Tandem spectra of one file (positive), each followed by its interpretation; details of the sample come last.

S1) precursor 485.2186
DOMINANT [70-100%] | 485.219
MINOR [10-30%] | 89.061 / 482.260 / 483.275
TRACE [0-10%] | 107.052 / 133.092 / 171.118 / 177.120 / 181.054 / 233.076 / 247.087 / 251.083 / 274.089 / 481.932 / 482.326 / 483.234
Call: Best ion formula, uncertain: C25H34NaO8+. This ion alone may not settle the call. Observed at 4.2 min.

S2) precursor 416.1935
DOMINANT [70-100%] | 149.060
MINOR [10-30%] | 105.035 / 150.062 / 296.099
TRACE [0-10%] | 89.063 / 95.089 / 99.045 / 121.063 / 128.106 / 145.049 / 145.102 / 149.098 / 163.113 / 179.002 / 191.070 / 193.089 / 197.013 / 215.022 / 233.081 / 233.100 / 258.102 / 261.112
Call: Best ion formula, uncertain: C19H30NO9+. Confidence 0.73. Observed at 4.5 min.
Ranked candidates for C19H26O9 [M+NH4]+: O=C(O)CCC(=O)OCCOCCOCCOCCOC(=O)c1ccccc1 (in silico) 0.20; other 0.80
Peak formulas, by exact mass: m/z 296.099 C10H18NO9+; m/z 191.070 C11H11O3+; m/z 149.060 C9H9O2+; m/z 145.102 C11H13+; m/z 145.049 C6H9O4+; m/z 105.035 C7H5O+; m/z 99.045 C5H7O2+

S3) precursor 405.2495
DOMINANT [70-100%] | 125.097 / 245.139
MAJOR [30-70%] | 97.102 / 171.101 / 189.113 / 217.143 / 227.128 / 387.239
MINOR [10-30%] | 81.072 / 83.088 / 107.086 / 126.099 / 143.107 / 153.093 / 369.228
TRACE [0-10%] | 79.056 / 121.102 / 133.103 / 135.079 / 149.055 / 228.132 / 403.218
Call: Best ion formula, uncertain: C20H37O8+. Observed at 4.7 min.
Peak formulas, by exact mass: m/z 387.239 C20H35O7+ (H2O lost); m/z 369.228 C20H33O6+ (2 H2O lost); m/z 245.139 C12H21O5+; m/z 227.128 C12H19O4+; m/z 217.143 C11H21O4+; m/z 189.113 C9H17O4+; m/z 171.101 C9H15O3+; m/z 153.093 C9H13O2+; m/z 143.107 C8H15O2+; m/z 133.103 C10H13+; m/z 125.097 C8H13O+; m/z 121.102 C9H13+; m/z 107.086 C8H11+; m/z 97.102 C7H13+; m/z 83.088 C6H11+; m/z 79.056 C6H7+

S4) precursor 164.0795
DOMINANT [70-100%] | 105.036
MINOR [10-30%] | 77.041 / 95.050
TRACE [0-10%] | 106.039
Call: The ion is C10H11O2+. What was isolated is the M+1 isotope of that ion. Confidence 0.97. Observed at 4.5 min.

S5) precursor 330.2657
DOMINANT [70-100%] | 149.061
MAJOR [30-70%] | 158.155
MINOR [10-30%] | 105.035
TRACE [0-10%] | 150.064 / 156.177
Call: Likely formula C18H35NO4 ([M+H]+, ion C18H36NO4+). This scan alone may not settle the call. Confidence 0.71. Observed at 4.5 min.
Peak formulas, by exact mass: m/z 158.155 C9H20NO+; m/z 149.061 C9H9O2+; m/z 105.035 C7H5O+

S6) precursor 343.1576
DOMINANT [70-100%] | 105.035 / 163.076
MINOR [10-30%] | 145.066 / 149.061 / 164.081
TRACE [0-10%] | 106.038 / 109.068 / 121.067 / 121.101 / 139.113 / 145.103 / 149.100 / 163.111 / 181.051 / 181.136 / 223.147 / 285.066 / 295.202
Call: Tentatively Di(propylene glycol) dibenzoate, CC(COCC(C)OC(=O)c1ccccc1)OC(=O)c1ccccc1 or a related isomer (C20H22O5, [M+H]+). This scan alone may not settle the call. Confidence 0.61. Observed at 4.3 min.
Ranked candidates for C20H22O5 [M+H]+: Di(propylene glycol) dibenzoate, CC(COCC(C)OC(=O)c1ccccc1)OC(=O)c1ccccc1 0.40; 2-(2-benzoyloxypropoxy)propyl benzoate, CC(COC(=O)c1ccccc1)OCC(C)OC(=O)c1ccccc1 0.22; 3-(3-benzoyloxypropoxy)propyl benzoate, O=C(OCCCOCCCOC(=O)c1ccccc1)c1ccccc1 0.11; 3-(2-benzoyloxypropoxy)propyl benzoate, CC(COCCCOC(=O)c1ccccc1)OC(=O)c1ccccc1 0.04; other 0.23
Peak formulas, by exact mass: m/z 181.051 C9H9O4+; m/z 163.076 C10H11O2+; m/z 149.061 C9H9O2+; m/z 145.066 C10H9O+; m/z 121.101 C9H13+; m/z 105.035 C7H5O+

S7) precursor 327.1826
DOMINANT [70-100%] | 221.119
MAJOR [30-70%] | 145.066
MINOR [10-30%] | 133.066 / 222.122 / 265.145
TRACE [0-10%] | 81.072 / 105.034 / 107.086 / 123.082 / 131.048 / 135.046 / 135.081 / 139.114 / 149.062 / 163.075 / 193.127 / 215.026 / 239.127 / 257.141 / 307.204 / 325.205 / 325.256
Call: Best ion formula, uncertain: C17H27O6+. This ion alone may not settle the call. Confidence 0.52. Observed at 4.1 min.
Peak formulas, by exact mass: m/z 265.145 C15H21O4+ (C2H6O2 lost); m/z 257.141 C13H21O5+ (C4H6O lost); m/z 239.127 C13H19O4+ (C4H8O2 lost); m/z 221.119 C13H17O3+; m/z 163.075 C10H11O2+; m/z 149.062 C9H9O2+; m/z 145.066 C10H9O+; m/z 139.114 C9H15O+; m/z 135.081 C9H11O+; m/z 135.046 C8H7O2+; m/z 133.066 C9H9O+; m/z 105.034 C7H5O+; m/z 81.072 C6H9+

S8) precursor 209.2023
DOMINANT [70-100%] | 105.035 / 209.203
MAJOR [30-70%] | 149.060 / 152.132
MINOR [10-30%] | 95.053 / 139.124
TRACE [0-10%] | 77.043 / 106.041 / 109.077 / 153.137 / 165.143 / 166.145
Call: Likely formula C13H24N2 ([M+H]+, ion C13H25N2+). Observed at 4.4 min.

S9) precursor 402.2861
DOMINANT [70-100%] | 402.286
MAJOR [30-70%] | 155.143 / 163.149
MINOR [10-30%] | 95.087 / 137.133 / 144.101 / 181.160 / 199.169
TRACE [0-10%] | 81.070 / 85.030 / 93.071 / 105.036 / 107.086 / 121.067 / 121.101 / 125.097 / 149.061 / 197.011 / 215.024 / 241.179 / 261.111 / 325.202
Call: Likely formula C21H39NO6 ([M+H]+, ion C21H40NO6+). Confidence 0.85. Observed at 4.6 min.
Peak formulas, by exact mass: m/z 402.286 precursor; m/z 325.202 C18H29O5+ (C3H11NO lost); m/z 241.179 C14H25O3+; m/z 199.169 C12H23O2+; m/z 181.160 C12H21O+; m/z 163.149 C12H19+; m/z 155.143 C10H19O+; m/z 149.061 C9H9O2+; m/z 144.101 C7H14NO2+; m/z 137.133 C10H17+; m/z 125.097 C8H13O+; m/z 121.101 C9H13+; m/z 107.086 C8H11+; m/z 105.036 C7H5O+; m/z 95.087 C7H11+; m/z 93.071 C7H9+; m/z 85.030 C4H5O2+; m/z 81.070 C6H9+

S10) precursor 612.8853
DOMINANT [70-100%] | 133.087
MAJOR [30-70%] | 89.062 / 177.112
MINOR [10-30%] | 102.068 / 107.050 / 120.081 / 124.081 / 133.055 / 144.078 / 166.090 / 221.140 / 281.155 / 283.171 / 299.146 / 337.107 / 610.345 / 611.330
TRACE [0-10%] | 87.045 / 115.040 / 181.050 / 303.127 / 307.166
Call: Low-mass fragments fit 89.062 C4H9O2+, 87.045 C4H7O2+. Formula: undetermined. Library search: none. Observed at 4.1 min.

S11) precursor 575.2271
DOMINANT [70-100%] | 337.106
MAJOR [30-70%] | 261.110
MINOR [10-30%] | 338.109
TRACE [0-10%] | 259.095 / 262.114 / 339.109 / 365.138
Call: Best ion formula, uncertain: C31H36NaO9+. Confidence 0.60. Observed at 4.7 min.

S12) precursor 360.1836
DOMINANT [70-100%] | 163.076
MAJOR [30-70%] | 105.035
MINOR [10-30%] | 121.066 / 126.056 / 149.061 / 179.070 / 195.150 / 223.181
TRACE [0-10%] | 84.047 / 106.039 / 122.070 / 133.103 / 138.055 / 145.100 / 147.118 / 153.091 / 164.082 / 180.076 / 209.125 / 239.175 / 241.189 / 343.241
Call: Best ion formula, uncertain: C20H26NO5+. This ion alone may not settle the call. Confidence 0.73. Observed at 4.3 min.
Peak formulas, by exact mass: m/z 179.070 C10H11O3+; m/z 163.076 C10H11O2+; m/z 153.091 C9H13O2+; m/z 149.061 C9H9O2+; m/z 147.118 C11H15+; m/z 145.100 C11H13+; m/z 133.103 C10H13+; m/z 121.066 C8H9O+; m/z 105.035 C7H5O+

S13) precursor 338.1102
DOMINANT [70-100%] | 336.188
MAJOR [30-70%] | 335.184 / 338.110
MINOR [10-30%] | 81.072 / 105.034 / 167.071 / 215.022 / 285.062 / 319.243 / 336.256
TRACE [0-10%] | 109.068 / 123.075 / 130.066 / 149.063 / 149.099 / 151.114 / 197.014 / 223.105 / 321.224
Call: Low-mass fragments fit 151.114 C10H15O+, 81.072 C6H9+. Formula: undetermined. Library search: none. Observed at 4.4 min.

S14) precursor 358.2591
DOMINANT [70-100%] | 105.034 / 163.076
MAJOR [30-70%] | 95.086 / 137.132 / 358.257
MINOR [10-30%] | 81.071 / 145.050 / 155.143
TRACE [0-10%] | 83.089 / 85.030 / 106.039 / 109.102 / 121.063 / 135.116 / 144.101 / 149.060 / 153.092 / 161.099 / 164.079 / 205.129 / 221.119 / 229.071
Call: Best ion formula, uncertain: C19H36NO5+. This scan alone may not settle the call. Confidence 0.74. Observed at 4.7 min.
Peak formulas, by exact mass: m/z 358.257 precursor; m/z 163.076 C10H11O2+; m/z 155.143 C10H19O+; m/z 153.092 C9H13O2+; m/z 149.060 C9H9O2+; m/z 145.050 C6H9O4+; m/z 144.101 C7H14NO2+; m/z 137.132 C10H17+; m/z 135.116 C10H15+; m/z 109.102 C8H13+; m/z 105.034 C7H5O+; m/z 95.086 C7H11+; m/z 85.030 C4H5O2+; m/z 81.071 C6H9+

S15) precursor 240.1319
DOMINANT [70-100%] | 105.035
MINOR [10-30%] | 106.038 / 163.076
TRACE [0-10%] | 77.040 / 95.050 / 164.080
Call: Tentative formulas, best first: C11H18N3O3+ (92% of fragment height). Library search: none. Observed at 4.6 min.

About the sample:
Species: Homo sapiens
MS platform: maXis
Preparation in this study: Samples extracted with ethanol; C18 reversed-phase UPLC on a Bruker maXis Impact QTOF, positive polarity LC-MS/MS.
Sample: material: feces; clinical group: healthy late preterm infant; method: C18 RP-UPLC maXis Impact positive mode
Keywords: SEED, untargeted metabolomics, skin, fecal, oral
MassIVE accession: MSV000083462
